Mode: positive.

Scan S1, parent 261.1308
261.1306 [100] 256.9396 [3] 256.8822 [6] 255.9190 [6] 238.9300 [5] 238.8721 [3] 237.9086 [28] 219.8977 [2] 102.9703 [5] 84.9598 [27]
Likely inorganic or metal-containing ion. (p = 0.80). Observed at 0.2 min.

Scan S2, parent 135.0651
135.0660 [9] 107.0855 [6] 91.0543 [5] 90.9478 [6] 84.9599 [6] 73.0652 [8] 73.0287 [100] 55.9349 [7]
Likely formula C5H10O4 ([M+H]+, ion C5H11O4+). (p = 0.78). Observed at 0.2 min.
Peak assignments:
- 73.0287 C3H5O2+
- 73.0652 C4H9O+
- 135.0660 C5H11O4+ (precursor)

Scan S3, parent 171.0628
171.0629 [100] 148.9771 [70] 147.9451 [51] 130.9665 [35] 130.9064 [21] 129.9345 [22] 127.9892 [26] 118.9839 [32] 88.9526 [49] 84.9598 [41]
Best ion formula, uncertain: C6H12NaO4+. This ion alone may not settle the call. Much of the strong signal is not assigned to this ion. Observed at 0.5 min.

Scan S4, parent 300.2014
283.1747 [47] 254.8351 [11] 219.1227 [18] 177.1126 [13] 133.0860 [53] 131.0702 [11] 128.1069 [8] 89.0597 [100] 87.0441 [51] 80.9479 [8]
Likely Hexaethylene glycol, OCCOCCOCCOCCOCCOCCO (C12H26O7, [M+NH4]+). (p = 0.79). Observed at 0.5 min.
Candidates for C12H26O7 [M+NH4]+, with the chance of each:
- Hexaethylene glycol, OCCOCCOCCOCCOCCOCCO 0.79
- none of these 0.21
Peak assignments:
- 87.0441 C4H7O2+
- 89.0597 C4H9O2+
- 131.0702 C6H11O3+
- 219.1227 C10H19O5+
- 283.1747 C12H27O7+

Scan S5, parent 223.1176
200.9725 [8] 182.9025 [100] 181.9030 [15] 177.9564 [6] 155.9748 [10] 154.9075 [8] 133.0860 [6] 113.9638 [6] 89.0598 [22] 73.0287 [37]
The ion is C9H19O6+. Much of the strong signal is not assigned to this ion. Observed at 0.5 min.

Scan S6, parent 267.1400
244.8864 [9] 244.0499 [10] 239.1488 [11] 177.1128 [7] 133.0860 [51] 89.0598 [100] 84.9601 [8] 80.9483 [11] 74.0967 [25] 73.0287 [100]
Low-mass fragments fit 89.0598 C4H9O2+, 73.0287 C3H5O2+. Formula: undetermined. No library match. Observed at 0.6 min.

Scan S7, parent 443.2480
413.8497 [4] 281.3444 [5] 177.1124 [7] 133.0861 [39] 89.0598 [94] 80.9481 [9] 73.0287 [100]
Likely formula C19H38O11 ([M+H]+, ion C19H39O11+). (p = 0.76). Observed at 0.6 min.
Candidates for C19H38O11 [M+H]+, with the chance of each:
- O=COCCOCCOCCOCCOCCOCCOCCOCCOCCO (in silico) 0.17
- O=C(O)CCOCCOCCOCCOCCOCCOCCOCCOCCO 0.05
- none of these 0.78
Peak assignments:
- 73.0287 C3H5O2+
- 89.0598 C4H9O2+
- 177.1124 C8H17O4+

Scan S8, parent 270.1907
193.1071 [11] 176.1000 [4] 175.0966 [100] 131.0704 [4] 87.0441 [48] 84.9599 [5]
Best ion formula, uncertain: C11H28NO6+. (p = 0.50). Observed at 0.6 min.
Peak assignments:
- 87.0441 C4H7O2+
- 131.0704 C6H11O3+
- 175.0966 C8H15O4+
- 193.1071 C8H17O5+

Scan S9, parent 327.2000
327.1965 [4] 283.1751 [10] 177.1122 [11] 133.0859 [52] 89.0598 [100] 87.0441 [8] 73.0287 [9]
Likely heptaethylene glycol, OCCOCCOCCOCCOCCOCCOCCO (C14H30O8, [M+H]+). (p = 0.74). Observed at 0.6 min.
Candidates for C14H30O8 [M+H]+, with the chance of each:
- heptaethylene glycol, OCCOCCOCCOCCOCCOCCOCCO 0.74
- none of these 0.26
Peak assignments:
- 73.0287 C3H5O2+
- 87.0441 C4H7O2+
- 89.0598 C4H9O2+
- 177.1122 C8H17O4+
- 283.1751 C12H27O7+

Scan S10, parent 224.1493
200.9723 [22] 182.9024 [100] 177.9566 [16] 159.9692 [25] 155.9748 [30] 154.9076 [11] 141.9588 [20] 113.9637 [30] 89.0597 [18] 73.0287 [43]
Likely formula C9H18O5 ([M+NH4]+, ion C9H22NO5+). Much of the strong signal is not assigned to this ion. Observed at 0.6 min.

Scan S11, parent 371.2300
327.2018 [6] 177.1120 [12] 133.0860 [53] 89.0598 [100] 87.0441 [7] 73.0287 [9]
[M+H]+ of C16H34O9; probably Octaethylene glycol, OCCOCCOCCOCCOCCOCCOCCOCCO or a near isomer. (p = 0.77). Observed at 0.6 min.
Candidates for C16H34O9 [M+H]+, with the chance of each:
- Octaethylene glycol, OCCOCCOCCOCCOCCOCCOCCOCCO 0.46
- none of these 0.54
Peak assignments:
- 73.0287 C3H5O2+
- 87.0441 C4H7O2+
- 89.0598 C4H9O2+
- 177.1120 C8H17O4+
- 327.2018 C14H31O8+

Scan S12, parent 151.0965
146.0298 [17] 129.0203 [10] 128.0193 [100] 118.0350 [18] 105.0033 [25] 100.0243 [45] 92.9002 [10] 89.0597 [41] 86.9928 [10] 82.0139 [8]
Likely formula C6H14O4 ([M+H]+, ion C6H15O4+). Much of the strong signal is not assigned to this ion. Observed at 0.6 min.

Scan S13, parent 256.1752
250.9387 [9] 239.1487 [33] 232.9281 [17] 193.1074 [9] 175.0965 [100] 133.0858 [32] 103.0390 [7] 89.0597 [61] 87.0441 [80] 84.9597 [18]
[M+NH4]+ of C10H22O6; probably pentaethylene glycol, OCCOCCOCCOCCOCCO or a near isomer. (p = 0.71). Observed at 0.6 min.
Peak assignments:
- 87.0441 C4H7O2+
- 89.0597 C4H9O2+
- 103.0390 C4H7O3+
- 175.0965 C8H15O4+
- 193.1074 C8H17O5+
- 239.1487 C10H23O6+

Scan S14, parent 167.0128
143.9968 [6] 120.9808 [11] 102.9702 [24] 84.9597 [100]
Likely inorganic or metal-containing ion. (p = 0.80). Observed at 0.7 min.

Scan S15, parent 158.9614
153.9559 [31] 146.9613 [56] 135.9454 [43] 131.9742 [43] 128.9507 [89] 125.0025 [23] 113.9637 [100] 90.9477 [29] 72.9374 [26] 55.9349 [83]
Likely inorganic or metal-containing ion. (p = 0.80). Observed at 0.7 min.

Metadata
Source given for the study: environmental samples
Acquired on: Q Exactive
Preparation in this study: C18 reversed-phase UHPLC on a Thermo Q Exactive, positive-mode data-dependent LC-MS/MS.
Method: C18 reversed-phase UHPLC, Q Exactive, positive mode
Study: EMP 500 Metabolomics
